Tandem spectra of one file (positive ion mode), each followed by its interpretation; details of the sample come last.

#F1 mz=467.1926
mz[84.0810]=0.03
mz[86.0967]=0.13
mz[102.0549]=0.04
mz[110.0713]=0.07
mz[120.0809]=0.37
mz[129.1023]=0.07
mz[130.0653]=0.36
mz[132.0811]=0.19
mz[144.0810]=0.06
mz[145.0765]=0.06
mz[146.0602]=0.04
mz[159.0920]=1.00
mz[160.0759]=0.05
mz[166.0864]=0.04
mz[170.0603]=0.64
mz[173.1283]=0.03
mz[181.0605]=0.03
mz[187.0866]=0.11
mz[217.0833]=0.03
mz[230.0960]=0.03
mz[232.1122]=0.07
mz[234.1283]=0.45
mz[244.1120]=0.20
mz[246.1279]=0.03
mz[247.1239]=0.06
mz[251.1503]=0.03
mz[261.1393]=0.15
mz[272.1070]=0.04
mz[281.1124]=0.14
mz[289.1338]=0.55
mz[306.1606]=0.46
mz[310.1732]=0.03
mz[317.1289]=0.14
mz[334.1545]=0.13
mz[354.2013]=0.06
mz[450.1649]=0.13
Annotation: [M+H]+ of C24H26N4O6; probably NC(Cc1c[nH]c2ccccc12)C(=O)NC(Cc1ccccc1)C(=O)NC(CC(=O)O)C(=O)O or a near isomer. Confidence 0.75. Elutes at 156 s.
Fragment ions: 86.0967 C5H12N+; 110.0713 C5H8N3+; 120.0809 C8H10N+; 129.1023 C6H13N2O+; 130.0653 C9H8N+; 132.0811 C9H10N+; 144.0810 C10H10N+; 145.0765 C9H9N2+; 146.0602 C9H8NO+; 159.0920 C10H11N2+; 160.0759 C10H10NO+; 166.0864 C9H12NO2+; 170.0603 C11H8NO+; 187.0866 C11H11N2O+; 232.1122 C17H14N+; 234.1283 C17H16N+; 244.1120 C18H14N+; 247.1239 C17H15N2+; 261.1393 C18H17N2+; 272.1070 C19H14NO+; 281.1124 C13H17N2O5+; 289.1338 C19H17N2O+; 306.1606 C19H20N3O+; 317.1289 C20H17N2O2+; 334.1545 C20H20N3O2+; 450.1649 C24H24N3O6+ loss of NH3
Candidates for C24H26N4O6 [M+H]+, with the chance of each: NC(Cc1c[nH]c2ccccc12)C(=O)NC(Cc1ccccc1)C(=O)NC(CC(=O)O)C(=O)O (0.75); not listed (0.25)

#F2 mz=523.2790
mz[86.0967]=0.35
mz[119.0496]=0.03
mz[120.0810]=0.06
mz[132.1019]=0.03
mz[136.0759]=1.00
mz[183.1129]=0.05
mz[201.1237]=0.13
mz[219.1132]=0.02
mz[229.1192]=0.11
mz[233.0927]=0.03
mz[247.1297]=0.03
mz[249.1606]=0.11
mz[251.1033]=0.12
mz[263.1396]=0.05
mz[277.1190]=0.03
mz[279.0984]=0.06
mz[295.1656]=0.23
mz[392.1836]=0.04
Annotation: C25H39N4O8+; most likely C25H38N4O8 as [M+H]+. No structure assigned. Class: Polypeptides. Confidence 0.90. Elutes at 158 s.
Fragment ions: 86.0967 C5H12N+; 120.0810 C8H10N+; 136.0759 C8H10NO+; 183.1129 C9H15N2O2+; 201.1237 C9H17N2O3+; 229.1192 C10H17N2O4+; 249.1606 C14H21N2O2+; 251.1033 C12H15N2O4+; 263.1396 C14H19N2O3+; 279.0984 C13H15N2O5+; 295.1656 C15H23N2O4+

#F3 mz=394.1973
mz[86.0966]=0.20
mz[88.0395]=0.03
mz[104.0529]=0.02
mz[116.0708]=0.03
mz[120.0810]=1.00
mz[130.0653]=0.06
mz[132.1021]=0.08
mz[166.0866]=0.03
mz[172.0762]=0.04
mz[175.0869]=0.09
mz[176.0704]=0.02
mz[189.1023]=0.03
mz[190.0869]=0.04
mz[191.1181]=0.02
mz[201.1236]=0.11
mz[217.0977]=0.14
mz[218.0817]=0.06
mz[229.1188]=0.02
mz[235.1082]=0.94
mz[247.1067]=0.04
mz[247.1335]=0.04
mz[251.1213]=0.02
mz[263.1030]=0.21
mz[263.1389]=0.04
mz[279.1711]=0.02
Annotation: C19H28N3O6+; most likely C19H27N3O6 as [M+H]+. No structure assigned. Confidence 0.99. Elutes at 159 s.
Fragment ions: 86.0966 C5H12N+; 120.0810 C8H10N+; 130.0653 C9H8N+; 132.1021 C6H14NO2+; 175.0869 C10H11N2O+; 201.1236 C9H17N2O3+; 217.0977 C12H13N2O2+; 218.0817 C12H12NO3+; 235.1082 C12H15N2O3+; 263.1030 C13H15N2O4+
Candidates for C19H27N3O6 [M+H]+, with the chance of each: Asp-Phe-Leu, CC(C)CC(NC(=O)C(Cc1ccccc1)NC(=O)C(N)CC(=O)O)C(=O)O (0.30); Asp-Phe-Ile, CCC(C)C(NC(=O)C(Cc1ccccc1)NC(=O)C(N)CC(=O)O)C(=O)O (0.18); not listed (0.52)

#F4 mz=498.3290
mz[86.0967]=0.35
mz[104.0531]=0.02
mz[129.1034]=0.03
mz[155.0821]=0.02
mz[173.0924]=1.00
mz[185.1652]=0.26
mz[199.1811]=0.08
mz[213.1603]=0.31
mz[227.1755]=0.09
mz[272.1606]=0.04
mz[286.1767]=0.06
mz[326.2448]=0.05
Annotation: C24H44N5O6+; most likely C24H43N5O6 as [M+H]+. No structure assigned. A better scan would help confirm this. Confidence 0.79. Elutes at 147 s.
Fragment ions: 86.0967 C5H12N+; 173.0924 C7H13N2O3+; 185.1652 C10H21N2O+; 199.1811 C11H23N2O+; 213.1603 C11H21N2O2+; 227.1755 C12H23N2O2+; 272.1606 C12H22N3O4+; 286.1767 C13H24N3O4+; 326.2448 C17H32N3O3+

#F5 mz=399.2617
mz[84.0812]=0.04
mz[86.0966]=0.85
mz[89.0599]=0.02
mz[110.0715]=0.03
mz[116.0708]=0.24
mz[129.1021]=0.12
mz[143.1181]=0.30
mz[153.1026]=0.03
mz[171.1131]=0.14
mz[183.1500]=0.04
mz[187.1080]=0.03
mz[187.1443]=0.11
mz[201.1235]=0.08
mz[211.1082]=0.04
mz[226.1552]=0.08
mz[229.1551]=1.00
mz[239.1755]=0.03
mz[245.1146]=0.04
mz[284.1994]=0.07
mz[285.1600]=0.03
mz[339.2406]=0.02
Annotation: [M+H]+ of C19H34N4O5; a weak lead is Ile-Gly-Leu-Pro, CCC(C)C(N)C(=O)NCC(=O)NC(CC(C)C)C(=O)N1CCCC1C(=O)O or something close to it. Confidence 0.51. Elutes at 157 s.
Fragment ions: 84.0812 C5H10N+; 86.0966 C5H12N+; 116.0708 C5H10NO2+; 129.1021 C6H13N2O+; 143.1181 C7H15N2O+; 171.1131 C8H15N2O2+; 183.1500 C10H19N2O+; 187.1443 C9H19N2O2+; 201.1235 C9H17N2O3+; 211.1082 C10H15N2O3+; 226.1552 C11H20N3O2+; 229.1551 C11H21N2O3+

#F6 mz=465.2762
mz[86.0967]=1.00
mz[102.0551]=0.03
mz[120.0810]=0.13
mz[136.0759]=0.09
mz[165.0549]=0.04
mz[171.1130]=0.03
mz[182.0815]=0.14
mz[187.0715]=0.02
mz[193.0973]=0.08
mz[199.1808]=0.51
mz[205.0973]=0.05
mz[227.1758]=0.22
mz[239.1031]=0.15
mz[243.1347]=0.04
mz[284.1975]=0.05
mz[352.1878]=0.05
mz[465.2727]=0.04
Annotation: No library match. Tentative formulas, best first: C28H37N2O4+ (score 0.20, explains 94%). By mass alone: 120.0810 C8H10N+, 86.0967 C5H12N+. Elutes at 149 s.

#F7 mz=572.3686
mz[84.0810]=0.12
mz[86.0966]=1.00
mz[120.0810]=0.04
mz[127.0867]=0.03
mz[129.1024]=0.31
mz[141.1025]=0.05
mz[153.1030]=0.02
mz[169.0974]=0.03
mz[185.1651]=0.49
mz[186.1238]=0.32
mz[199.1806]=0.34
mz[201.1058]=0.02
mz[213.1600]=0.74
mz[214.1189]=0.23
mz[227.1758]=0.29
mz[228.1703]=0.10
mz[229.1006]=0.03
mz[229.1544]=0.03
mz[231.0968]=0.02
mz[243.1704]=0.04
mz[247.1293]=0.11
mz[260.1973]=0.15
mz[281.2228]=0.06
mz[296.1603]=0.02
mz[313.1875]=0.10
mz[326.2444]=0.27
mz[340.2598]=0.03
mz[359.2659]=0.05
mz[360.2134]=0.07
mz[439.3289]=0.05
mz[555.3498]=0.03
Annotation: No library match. No formula scored well. By mass alone: 86.0966 C5H12N+, 84.0810 C5H10N+. Elutes at 156 s.

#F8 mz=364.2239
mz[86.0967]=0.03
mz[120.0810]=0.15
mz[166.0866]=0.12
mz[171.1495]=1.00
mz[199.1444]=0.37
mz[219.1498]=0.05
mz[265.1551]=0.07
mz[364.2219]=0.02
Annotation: [M+H]+ of C19H29N3O4; probably Val-Val-Phe, CC(C)C(N)C(=O)NC(C(=O)NC(Cc1ccccc1)C(=O)O)C(C)C or a near isomer. Class: Polypeptides. Confidence 0.75. Elutes at 149 s.
Fragment ions: 120.0810 C8H10N+; 166.0866 C9H12NO2+; 171.1495 C9H19N2O+; 199.1444 C10H19N2O2+; 219.1498 C13H19N2O+; 265.1551 C14H21N2O3+ loss of C5H9NO; 364.2219 precursor
Candidates for C19H29N3O4 [M+H]+, with the chance of each: Val-Val-Phe, CC(C)C(N)C(=O)NC(C(=O)NC(Cc1ccccc1)C(=O)O)C(C)C (0.75); not listed (0.25)

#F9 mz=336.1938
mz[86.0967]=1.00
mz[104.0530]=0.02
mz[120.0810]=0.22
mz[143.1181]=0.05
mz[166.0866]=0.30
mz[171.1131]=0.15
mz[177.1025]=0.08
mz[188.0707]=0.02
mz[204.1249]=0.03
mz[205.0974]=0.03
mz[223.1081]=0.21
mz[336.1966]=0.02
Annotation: [M+H]+ of C17H25N3O4; a weak lead is Ile-Gly-Phe, CCC(C)C(N)C(=O)NCC(=O)NC(Cc1ccccc1)C(=O)O or something close to it. Confidence 0.60. Elutes at 148 s.
Fragment ions: 86.0967 C5H12N+; 120.0810 C8H10N+; 143.1181 C7H15N2O+; 166.0866 C9H12NO2+; 171.1131 C8H15N2O2+; 177.1025 C10H13N2O+; 223.1081 C11H15N2O3+
Candidates for C17H25N3O4 [M+H]+, with the chance of each: Ile-Gly-Phe, CCC(C)C(N)C(=O)NCC(=O)NC(Cc1ccccc1)C(=O)O (0.60); Leu-Gly-Phe, CC(C)CC(N)C(=O)NCC(=O)NC(Cc1ccccc1)C(=O)O (0.15); not listed (0.25)

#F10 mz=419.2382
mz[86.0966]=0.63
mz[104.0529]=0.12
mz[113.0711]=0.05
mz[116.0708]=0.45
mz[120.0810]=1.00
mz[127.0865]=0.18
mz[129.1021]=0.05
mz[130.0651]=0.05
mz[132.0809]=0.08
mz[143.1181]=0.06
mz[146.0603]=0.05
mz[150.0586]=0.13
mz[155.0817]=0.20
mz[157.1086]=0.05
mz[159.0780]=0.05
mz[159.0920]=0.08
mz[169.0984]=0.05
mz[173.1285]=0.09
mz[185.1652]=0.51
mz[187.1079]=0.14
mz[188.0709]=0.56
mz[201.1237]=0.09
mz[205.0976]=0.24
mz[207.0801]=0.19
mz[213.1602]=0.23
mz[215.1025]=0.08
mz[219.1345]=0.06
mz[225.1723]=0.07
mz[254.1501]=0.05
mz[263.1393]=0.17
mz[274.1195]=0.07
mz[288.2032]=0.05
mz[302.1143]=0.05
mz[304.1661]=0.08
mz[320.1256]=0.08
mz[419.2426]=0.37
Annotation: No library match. Tentative formulas, best first: C23H35N2O3S+ (score 0.09, explains 94%). By mass alone: 132.0809 C9H10N+, 130.0651 C9H8N+, 120.0810 C8H10N+, 116.0708 C5H10NO2+, 113.0711 C5H9N2O+, 86.0966 C5H12N+. Elutes at 146 s.

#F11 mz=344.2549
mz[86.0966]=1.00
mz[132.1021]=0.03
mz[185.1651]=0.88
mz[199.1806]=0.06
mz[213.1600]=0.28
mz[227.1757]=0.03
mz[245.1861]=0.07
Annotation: [M+H]+ of C17H33N3O4; a weak lead is Val-Leu-Ile, CCC(C)C(NC(=O)C(CC(C)C)NC(=O)C(N)C(C)C)C(=O)O or something close to it. Class: Polypeptides. Confidence 0.51. Elutes at 145 s.
Fragment ions: 86.0966 C5H12N+; 185.1651 C10H21N2O+; 199.1806 C11H23N2O+; 213.1600 C11H21N2O2+; 245.1861 C12H25N2O3+ loss of C5H9NO

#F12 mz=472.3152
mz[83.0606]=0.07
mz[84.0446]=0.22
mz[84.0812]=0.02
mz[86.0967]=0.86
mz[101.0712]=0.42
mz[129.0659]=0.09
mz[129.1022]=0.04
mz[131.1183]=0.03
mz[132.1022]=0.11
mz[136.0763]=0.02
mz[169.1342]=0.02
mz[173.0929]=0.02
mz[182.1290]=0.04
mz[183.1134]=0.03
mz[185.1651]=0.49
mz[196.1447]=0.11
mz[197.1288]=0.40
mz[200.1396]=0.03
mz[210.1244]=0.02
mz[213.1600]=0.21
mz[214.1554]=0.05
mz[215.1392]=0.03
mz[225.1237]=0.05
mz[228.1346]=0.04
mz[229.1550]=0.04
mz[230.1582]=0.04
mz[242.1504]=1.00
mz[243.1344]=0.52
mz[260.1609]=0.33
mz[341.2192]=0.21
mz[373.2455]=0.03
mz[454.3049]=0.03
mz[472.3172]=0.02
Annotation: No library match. Tentative formulas, best first: C27H42N3O4+ (score 0.08, explains 93%). By mass alone: 101.0712 C4H9N2O+, 86.0967 C5H12N+, 84.0446 C4H6NO+, 83.0606 C4H7N2+. Elutes at 150 s.

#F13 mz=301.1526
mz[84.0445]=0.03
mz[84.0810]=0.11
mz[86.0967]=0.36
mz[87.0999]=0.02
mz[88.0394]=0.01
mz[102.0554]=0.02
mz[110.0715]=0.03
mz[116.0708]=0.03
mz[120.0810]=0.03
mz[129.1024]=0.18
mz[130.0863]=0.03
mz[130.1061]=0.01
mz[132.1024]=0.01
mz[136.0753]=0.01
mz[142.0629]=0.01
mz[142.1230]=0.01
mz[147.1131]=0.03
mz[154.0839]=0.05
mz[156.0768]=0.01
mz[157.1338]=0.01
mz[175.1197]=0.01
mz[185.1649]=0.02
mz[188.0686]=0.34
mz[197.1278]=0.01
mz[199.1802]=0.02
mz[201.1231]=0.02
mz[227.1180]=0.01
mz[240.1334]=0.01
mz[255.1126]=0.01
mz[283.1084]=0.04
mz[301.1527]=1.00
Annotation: C15H22N2NaO3+; most likely C15H22N2O3 as [M+Na]+. No structure assigned. Class: Carboxylic acids and derivatives. Confidence 0.76. Elutes at 146 s.
Fragment ions: 84.0445 C4H6NO+; 84.0810 C5H10N+; 86.0967 C5H12N+; 102.0554 C4H8NO2+; 116.0708 C5H10NO2+; 120.0810 C8H10N+; 129.1024 C6H13N2O+; 130.0863 C6H12NO2+; 147.1131 C6H15N2O2+; 154.0839 C6H13NNaO2+; 188.0686 C9H11NNaO2+; 201.1231 C9H17N2O3+; 301.1527 precursor

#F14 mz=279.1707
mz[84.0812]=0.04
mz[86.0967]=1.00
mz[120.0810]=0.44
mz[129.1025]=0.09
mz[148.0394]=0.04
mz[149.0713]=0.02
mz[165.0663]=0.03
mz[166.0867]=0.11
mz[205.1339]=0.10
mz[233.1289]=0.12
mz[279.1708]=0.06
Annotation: [M+H]+ of C15H22N2O3; a weak lead is H-Leu-Phe-OH, CC(C)CC(N)C(=O)NC(Cc1ccccc1)C(=O)O or something close to it. Class: Carboxylic acids and derivatives. Confidence 0.51. Elutes at 150 s.
Fragment ions: 84.0812 C5H10N+; 86.0967 C5H12N+; 120.0810 C8H10N+; 129.1025 C6H13N2O+; 148.0394 C8H6NO2+; 166.0867 C9H12NO2+; 205.1339 C12H17N2O+ loss of C3H6O2; 233.1289 C13H17N2O2+ loss of C2H6O; 279.1708 precursor
Candidates for C15H22N2O3 [M+H]+, with the chance of each: H-Leu-Phe-OH, CC(C)CC(N)C(=O)NC(Cc1ccccc1)C(=O)O (0.51); H-Ile-Phe, CCC(C)C(N)C(=O)NC(Cc1ccccc1)C(=O)O (0.06); not listed (0.43)

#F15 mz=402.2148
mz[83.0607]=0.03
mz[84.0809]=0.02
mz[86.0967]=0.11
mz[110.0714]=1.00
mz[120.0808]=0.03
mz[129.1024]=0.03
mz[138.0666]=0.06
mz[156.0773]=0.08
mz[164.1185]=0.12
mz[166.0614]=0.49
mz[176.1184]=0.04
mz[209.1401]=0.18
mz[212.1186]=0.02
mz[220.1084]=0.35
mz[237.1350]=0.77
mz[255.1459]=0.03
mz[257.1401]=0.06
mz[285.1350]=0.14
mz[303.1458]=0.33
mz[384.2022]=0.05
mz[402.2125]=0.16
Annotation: [M+H]+ of C20H27N5O4; probably CC(C)C(N)C(=O)NC(Cc1cnc[nH]1)C(=O)NC(Cc1ccccc1)C(=O)O or a near isomer. Class: Polypeptides. Confidence 0.74. Elutes at 158 s.
Fragment ions: 86.0967 C5H12N+; 110.0714 C5H8N3+; 138.0666 C6H8N3O+; 156.0773 C6H10N3O2+; 164.1185 C9H14N3+; 166.0614 C7H8N3O2+; 209.1401 C10H17N4O+; 220.1084 C11H14N3O2+; 237.1350 C11H17N4O2+; 257.1401 C14H17N4O+; 285.1350 C15H17N4O2+; 303.1458 C15H19N4O3+ loss of C5H9NO; 384.2022 C20H26N5O3+ loss of H2O; 402.2125 precursor
Candidates for C20H27N5O4 [M+H]+, with the chance of each: CC(C)C(N)C(=O)NC(Cc1cnc[nH]1)C(=O)NC(Cc1ccccc1)C(=O)O (0.74); not listed (0.26)

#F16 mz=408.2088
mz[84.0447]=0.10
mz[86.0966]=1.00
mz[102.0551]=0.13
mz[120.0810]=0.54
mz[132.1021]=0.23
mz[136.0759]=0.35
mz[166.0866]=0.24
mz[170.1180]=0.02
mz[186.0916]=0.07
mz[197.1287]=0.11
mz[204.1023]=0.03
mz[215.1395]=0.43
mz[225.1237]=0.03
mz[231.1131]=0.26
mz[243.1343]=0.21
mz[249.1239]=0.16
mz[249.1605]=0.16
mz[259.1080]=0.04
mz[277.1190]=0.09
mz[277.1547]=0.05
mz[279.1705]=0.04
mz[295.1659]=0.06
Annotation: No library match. No formula scored well. By mass alone: 120.0810 C8H10N+, 102.0551 C4H8NO2+, 86.0966 C5H12N+, 84.0447 C4H6NO+. Elutes at 156 s.

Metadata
Sample origin: Bacillus subtilis
MS platform: Q Exactive
Title: Bacillus-Fungus interaction IV
Accession: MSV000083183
